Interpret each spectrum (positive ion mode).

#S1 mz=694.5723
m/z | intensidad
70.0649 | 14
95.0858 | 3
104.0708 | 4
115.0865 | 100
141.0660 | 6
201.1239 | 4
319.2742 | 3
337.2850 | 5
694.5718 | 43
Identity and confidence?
Low-mass fragments fit 141.0660 C6H9N2O2+, 115.0865 C5H11N2O+, 70.0649 C4H8N+. Formula: undetermined. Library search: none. It comes off at 21.4 min.

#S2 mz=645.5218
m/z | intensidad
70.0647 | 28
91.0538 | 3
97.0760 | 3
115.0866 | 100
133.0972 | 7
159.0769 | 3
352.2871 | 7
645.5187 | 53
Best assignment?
[M+H]+ of C39H68N2O5; a weak lead is CCC=CCC=CCC=CCC=CCCCCC(=O)OC(CCCCCCCC)CCCCCCC(=O)NC(CCCN)C(=O)O or something close to it. Likely class: Carboxylic acids and derivatives. Confidence 0.53. It comes off at 21.4 min.
Peak formulas, by exact mass: 70.0647: C4H8N+; 115.0866: C5H11N2O+; 133.0972: C5H13N2O2+; 645.5187: C39H69N2O5+ (precursor)
Candidates for C39H68N2O5 [M+H]+, with the chance of each: CCC=CCC=CCC=CCC=CCCCCC(=O)OC(CCCCCCCC)CCCCCCC(=O)NC(CCCN)C(=O)O: 0.34; CCC=CCC=CCC=CCC=CCCCCCCC(=O)OC(CCCCCC)CCCCCCC(=O)NC(CCCN)C(=O)O: 0.04; CCC=CCC=CCC=CCC=CCCC(=O)OC(CCCCCCCCC)CCCCCCCC(=O)NC(CCCN)C(=O)O: 0.04; not listed: 0.58

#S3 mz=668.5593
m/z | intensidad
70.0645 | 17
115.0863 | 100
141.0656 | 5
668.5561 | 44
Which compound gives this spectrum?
Tentative composition C38H74N3O6+. This ion alone may not settle the call. Confidence 0.56. It comes off at 21.4 min.
Peak formulas, by exact mass: 70.0645: C4H8N+; 115.0863: C5H11N2O+; 141.0656: C6H9N2O2+; 668.5561: C38H74N3O6+ (precursor)

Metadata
Organism: Vibrio
Instrument: impact II
Sample: extract: Lyophilized; strain: Of-T6-17; medium: agar
Title: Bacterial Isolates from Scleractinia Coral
